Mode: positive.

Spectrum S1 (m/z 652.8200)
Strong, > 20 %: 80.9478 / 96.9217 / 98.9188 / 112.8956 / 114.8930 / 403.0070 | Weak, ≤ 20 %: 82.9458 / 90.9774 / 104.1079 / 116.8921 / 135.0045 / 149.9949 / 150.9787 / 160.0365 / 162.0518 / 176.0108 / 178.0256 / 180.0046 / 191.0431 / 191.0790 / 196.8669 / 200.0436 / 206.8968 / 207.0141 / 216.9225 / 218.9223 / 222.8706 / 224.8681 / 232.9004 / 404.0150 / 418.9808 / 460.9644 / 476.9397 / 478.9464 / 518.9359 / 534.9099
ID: Likely inorganic or metal-containing ion. Confidence 0.80. Eluted at 0.3 min.

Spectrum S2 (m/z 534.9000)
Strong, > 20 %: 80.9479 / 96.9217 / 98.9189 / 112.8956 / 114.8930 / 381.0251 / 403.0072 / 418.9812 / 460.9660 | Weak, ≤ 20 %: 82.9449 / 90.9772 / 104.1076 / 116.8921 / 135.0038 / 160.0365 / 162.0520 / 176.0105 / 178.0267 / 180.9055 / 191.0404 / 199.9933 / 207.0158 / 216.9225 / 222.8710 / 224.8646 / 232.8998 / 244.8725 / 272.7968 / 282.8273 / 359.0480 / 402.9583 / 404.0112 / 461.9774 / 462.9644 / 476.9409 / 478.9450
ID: Likely inorganic or metal-containing ion. Confidence 0.80. Eluted at 0.3 min.

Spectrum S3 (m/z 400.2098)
Strong, > 20 %: 86.0973 [C5H12N+] / 104.1069 [C5H14NO+] / 184.0733 [C5H15NO4P+] | Weak, ≤ 20 %: 71.0863 [C5H11+] / 101.0607 [C5H9O2+] / 111.0452 [C6H7O2+] / 129.0557 [C6H9O3+] / 147.0665 / 185.0802 [C9H13O4+] / 244.7373 / 274.7015 / 334.3048
ID: Tentatively the lipid LPC 8:0;O (C16H34NO8P, [M+H]+). Confidence 0.60. Eluted at 1.7 min.

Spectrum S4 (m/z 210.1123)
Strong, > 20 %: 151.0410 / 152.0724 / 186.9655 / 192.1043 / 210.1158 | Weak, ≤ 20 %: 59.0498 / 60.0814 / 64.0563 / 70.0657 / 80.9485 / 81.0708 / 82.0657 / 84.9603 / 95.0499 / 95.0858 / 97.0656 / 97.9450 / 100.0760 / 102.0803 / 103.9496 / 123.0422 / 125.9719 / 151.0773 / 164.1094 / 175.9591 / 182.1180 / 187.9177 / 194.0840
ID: Neutral losses: CO to 182.1180, C5H7NO3 to 81.0708. Fragments with one fitting formula: 97.0656 C6H9O+, 95.0858 C7H11+, 95.0499 C6H7O+, 82.0657 C5H8N+, 81.0708 C6H9+, 70.0657 C4H8N+, 60.0814 C3H10N+, 59.0498 C3H7O+. Often a marker: 70.0657 (proline immonium); isomers are possible. Eluted at 1.7 min.

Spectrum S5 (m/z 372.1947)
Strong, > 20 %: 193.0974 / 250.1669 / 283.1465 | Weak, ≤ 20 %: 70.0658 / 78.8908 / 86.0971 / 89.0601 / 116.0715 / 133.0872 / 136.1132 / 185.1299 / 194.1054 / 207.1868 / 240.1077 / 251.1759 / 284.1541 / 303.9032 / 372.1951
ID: Fragments with one fitting formula: 89.0601 C4H9O2+, 70.0658 C4H8N+. Tentative formulas, best first: C17H30N3O4S+ 0.22. Eluted at 2.2 min.

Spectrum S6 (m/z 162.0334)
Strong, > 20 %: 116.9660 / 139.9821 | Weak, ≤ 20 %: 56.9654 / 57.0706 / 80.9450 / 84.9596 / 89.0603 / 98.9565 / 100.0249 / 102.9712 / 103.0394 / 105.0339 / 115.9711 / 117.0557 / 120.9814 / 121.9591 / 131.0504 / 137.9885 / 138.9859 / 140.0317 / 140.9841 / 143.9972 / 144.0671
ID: Likely inorganic or metal-containing ion. Confidence 0.80. Eluted at 3.0 min.

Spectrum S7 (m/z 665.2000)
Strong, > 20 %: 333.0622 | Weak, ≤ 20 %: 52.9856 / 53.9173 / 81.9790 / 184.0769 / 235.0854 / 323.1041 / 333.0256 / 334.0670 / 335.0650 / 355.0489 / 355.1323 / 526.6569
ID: Tentative formulas, best first: C26H37N2O18+ 0.09. Eluted at 3.0 min.

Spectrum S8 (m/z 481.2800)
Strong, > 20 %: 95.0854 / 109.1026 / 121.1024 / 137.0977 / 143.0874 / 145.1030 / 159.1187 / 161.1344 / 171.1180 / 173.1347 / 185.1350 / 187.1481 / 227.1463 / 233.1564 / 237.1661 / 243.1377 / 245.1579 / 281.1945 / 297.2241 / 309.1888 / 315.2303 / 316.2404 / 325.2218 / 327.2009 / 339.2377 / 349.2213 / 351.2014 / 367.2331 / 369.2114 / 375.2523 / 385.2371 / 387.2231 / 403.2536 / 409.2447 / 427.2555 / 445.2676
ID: Tentative composition C26H41O8+. Eluted at 3.2 min.

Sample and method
Organism or sample type: Homo sapiens
Instrument: Q Exactive
Preparation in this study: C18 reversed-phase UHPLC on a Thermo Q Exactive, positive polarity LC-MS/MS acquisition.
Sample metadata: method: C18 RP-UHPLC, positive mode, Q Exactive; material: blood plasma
Title: ONR HumanStudy
Accession: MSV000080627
